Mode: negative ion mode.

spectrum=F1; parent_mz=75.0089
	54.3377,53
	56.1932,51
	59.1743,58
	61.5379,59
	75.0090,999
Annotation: Composition C2H3O3-; not identified further. This scan alone may not settle the call. Retention time: 12.3 min. CE 53.

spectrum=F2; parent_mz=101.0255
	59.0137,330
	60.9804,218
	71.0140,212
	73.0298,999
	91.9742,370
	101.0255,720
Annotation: Losses from the precursor: CO to 73.0298. No formula scored well. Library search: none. Retention time: 12.3 min. CE 53.

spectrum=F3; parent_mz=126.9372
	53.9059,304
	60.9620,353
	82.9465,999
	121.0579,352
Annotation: Reads as inorganic or metal-containing ion. (p = 0.65). Retention time: 12.3 min. CE 53.

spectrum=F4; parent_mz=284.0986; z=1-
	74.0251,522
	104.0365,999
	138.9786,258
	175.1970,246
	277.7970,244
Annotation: Ion C9H18NO9-, likely [M-H]- of C9H19NO9; structure open. This scan alone may not settle the call. (p = 0.78). Retention time: 12.3 min. CE 53.
Peak assignments: m/z 104.0365 C3H6NO3-; m/z 74.0251 C2H4NO2-
Structure candidates, most likely first: NC(CO)C(=O)OC(O)C(O)C(O)C(O)C(O)CO as [M-H]- (in silico): 0.11; NC(CO)C(=O)OCC(O)C(O)C(O)CO as [M+HCOO]-: 0.05; something else: 0.84

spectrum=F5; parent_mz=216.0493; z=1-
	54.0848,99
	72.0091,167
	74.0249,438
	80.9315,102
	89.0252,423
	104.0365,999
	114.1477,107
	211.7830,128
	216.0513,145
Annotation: No formula scored well. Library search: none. Retention time: 12.3 min. CE 53.

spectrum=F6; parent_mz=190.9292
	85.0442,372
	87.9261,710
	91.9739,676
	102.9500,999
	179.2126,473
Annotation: Reads as inorganic or metal-containing ion. (p = 0.65). Retention time: 12.3 min. CE 53.

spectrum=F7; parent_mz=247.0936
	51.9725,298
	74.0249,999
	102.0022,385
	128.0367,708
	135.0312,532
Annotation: Tentatively gamma-glutamylthreonine, CC(O)C(NC(=O)CCC(N)C(=O)O)C(=O)O (C9H16N2O6, [M-H]-). (p = 0.55). Retention time: 12.3 min. CE 53.
Peak assignments: m/z 135.0312 C4H7O5-; m/z 74.0249 C2H4NO2-
Structure candidates for C9H16N2O6 [M-H]-, most likely first: gamma-glutamylthreonine, CC(O)C(NC(=O)CCC(N)C(=O)O)C(=O)O: 0.55; 2-[(4-amino-3-hydroxybutanoyl)amino]pentanedioic acid, NCC(O)CC(=O)NC(CCC(=O)O)C(=O)O: 0.03; Glu-Thr, CC(O)C(NC(=O)C(N)CCC(=O)O)C(=O)O: 0.03; something else: 0.39

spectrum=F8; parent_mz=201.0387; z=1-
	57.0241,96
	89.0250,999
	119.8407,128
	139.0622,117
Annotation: Ion formula probably C7H6N4NaO2-. This ion alone may not settle the call. (p = 0.75). Retention time: 12.4 min. CE 53.

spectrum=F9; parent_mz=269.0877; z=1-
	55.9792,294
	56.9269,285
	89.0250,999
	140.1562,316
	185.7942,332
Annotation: Ion formula probably C9H17O9-. This scan alone may not settle the call. Some main peaks are unassigned, so the spectrum may be mixed. Retention time: 12.4 min. CE 53.

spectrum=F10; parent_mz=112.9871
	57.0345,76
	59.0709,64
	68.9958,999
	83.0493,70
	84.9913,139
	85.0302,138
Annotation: No formula scored well. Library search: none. Retention time: 12.4 min. CE 53.

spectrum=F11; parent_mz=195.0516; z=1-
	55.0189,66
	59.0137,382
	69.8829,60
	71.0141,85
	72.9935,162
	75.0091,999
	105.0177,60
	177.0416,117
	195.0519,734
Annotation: Composition C6H11O7-; not identified further. (p = 0.92). Retention time: 12.4 min. CE 53.
Peak assignments: m/z 195.0519 precursor; m/z 177.0416 C6H9O6-; m/z 75.0091 C2H3O3-; m/z 72.9935 C2HO3-; m/z 71.0141 C3H3O2-; m/z 59.0137 C2H3O2-; m/z 55.0189 C3H3O-

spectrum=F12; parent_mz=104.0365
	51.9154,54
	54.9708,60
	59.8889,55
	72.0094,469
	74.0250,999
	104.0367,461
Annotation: No formula scored well. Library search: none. Retention time: 12.5 min. CE 53.

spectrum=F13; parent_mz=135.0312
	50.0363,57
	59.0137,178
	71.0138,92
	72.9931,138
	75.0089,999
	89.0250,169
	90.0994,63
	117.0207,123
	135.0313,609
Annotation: Losses from the precursor: H2O to 117.0207. No formula scored well. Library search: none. Retention time: 12.5 min. CE 53.

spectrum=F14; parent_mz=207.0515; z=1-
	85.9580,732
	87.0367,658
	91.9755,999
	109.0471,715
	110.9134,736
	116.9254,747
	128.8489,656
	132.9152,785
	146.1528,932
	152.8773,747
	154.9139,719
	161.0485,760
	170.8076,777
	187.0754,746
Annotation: Ion formula probably C7H11O7-. This scan alone may not settle the call. Some main peaks are unassigned, so the spectrum may be mixed. Retention time: 12.5 min. CE 53.

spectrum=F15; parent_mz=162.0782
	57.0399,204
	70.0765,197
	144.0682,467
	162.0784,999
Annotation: Ion formula probably C7H8N5-. Retention time: 12.5 min. CE 53.

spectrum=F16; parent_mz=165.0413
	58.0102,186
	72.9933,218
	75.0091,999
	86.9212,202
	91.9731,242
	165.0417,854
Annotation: Ion formula probably C6H5N4O2-. Some main peaks are unassigned, so the spectrum may be mixed. Retention time: 12.6 min. CE 53.

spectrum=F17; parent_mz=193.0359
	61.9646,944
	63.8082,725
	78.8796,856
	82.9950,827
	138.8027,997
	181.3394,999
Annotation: Ion formula probably C6H9O7-. This ion alone may not settle the call. Some main peaks are unassigned, so the spectrum may be mixed. Retention time: 12.6 min. CE 53.

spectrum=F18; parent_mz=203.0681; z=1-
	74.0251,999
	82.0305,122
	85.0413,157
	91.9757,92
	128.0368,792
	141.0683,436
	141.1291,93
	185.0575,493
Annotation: Losses from the precursor: H2O to 185.0575, C2H5NO2 to 128.0368, C5H7NO3 to 74.0251. No formula scored well. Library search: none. Retention time: 12.6 min. CE 53.

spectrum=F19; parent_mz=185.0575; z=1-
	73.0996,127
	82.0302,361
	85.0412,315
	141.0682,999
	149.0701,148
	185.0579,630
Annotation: Ion C7H9N2O4-, likely [M-H]- of C7H10N2O4; structure open. (p = 0.88). Retention time: 12.6 min. CE 53.
Peak assignments: m/z 185.0579 precursor; m/z 141.0682 C6H9N2O2-; m/z 85.0412 C3H5N2O-; m/z 82.0302 C4H4NO-
Structure candidates for C7H10N2O4 [M-H]-, most likely first: aspartyl-alanyl-diketopiperazine, CC1NC(=O)C(CC(=O)O)NC1=O: 0.07; O=C(O)CCC1NC(=O)CNC1=O: 0.03; something else: 0.90

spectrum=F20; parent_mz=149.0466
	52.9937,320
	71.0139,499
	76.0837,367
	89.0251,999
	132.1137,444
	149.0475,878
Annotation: Ion formula probably C6H5N4O-. Some main peaks are unassigned, so the spectrum may be mixed. Retention time: 12.6 min. CE 53.

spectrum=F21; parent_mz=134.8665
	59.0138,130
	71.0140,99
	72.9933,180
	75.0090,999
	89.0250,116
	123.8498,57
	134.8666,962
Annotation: No formula scored well. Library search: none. The spectrum may be mixed. Retention time: 12.6 min. CE 53.

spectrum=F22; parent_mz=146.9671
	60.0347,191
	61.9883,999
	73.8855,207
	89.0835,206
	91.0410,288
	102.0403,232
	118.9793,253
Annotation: Reads as inorganic or metal-containing ion. This scan alone may not settle the call. (p = 0.78) The spectrum may be mixed. Retention time: 12.6 min. CE 53.

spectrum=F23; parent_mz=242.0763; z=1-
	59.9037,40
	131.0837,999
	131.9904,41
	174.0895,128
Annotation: Ion formula probably C7H13N3NaO5-. This ion alone may not settle the call. (p = 0.66). Retention time: 12.7 min. CE 53.
Peak assignments: m/z 174.0895 C6H12N3O3-; m/z 131.0837 C5H11N2O2-

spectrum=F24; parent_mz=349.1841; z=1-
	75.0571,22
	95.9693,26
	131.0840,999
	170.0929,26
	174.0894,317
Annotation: Ion formula probably C12H25N6O6-. This scan alone may not settle the call. (p = 0.87). Retention time: 12.7 min. CE 53.
Peak assignments: m/z 174.0894 C6H12N3O3-; m/z 131.0840 C5H11N2O2-

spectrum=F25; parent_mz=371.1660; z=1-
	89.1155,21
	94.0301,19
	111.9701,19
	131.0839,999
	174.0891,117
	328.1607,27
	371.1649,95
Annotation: Ion formula probably C12H24N6NaO6-. This ion alone may not settle the call. (p = 0.87). Retention time: 12.7 min. CE 53.
Peak assignments: m/z 371.1649 precursor; m/z 174.0891 C6H12N3O3-

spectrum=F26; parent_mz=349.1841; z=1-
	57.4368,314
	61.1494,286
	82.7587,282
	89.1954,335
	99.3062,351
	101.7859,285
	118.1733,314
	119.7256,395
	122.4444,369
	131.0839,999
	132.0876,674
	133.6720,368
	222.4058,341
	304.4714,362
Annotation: Ion formula probably C12H25N6O6-. This scan alone may not settle the call. Some main peaks are unassigned, so the spectrum may be mixed. Retention time: 12.7 min. CE 53.

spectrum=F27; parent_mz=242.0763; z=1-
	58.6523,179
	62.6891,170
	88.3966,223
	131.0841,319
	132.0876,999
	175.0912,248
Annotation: Ion formula probably C7H13N3NaO5-. This ion alone may not settle the call. Retention time: 12.8 min. CE 53.

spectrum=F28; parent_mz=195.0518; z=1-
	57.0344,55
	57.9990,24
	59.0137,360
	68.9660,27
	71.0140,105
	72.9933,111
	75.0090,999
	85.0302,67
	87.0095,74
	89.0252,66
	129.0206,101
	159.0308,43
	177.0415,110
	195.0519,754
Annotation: Composition C6H11O7-; not identified further. (p = 0.92). Retention time: 12.8 min. CE 53.
Peak assignments: m/z 195.0519 precursor; m/z 177.0415 C6H9O6-; m/z 159.0308 C6H7O5-; m/z 129.0206 C5H5O4-; m/z 89.0252 C3H5O3-; m/z 87.0095 C3H3O3-; m/z 85.0302 C4H5O2-; m/z 75.0090 C2H3O3-; m/z 72.9933 C2HO3-; m/z 71.0140 C3H3O2-; m/z 59.0137 C2H3O2-; m/z 57.0344 C3H5O-

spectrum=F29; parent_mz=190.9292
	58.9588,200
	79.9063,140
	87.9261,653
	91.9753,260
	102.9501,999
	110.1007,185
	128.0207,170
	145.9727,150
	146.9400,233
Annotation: Reads as inorganic or metal-containing ion. (p = 0.80). Retention time: 12.8 min. CE 53.

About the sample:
Sample origin: Rattus norvegicus
Instrument: Thermo Q Exactive Orbitrap
Preparation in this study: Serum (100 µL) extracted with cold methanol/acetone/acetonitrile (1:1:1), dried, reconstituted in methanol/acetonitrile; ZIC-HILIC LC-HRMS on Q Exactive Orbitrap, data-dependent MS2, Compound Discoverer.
Time: 3 weeks treatment
Treatment: fluoxetine
Dose: 15 mg/kg/day
Material: serum
Health: control (group housed)
Title: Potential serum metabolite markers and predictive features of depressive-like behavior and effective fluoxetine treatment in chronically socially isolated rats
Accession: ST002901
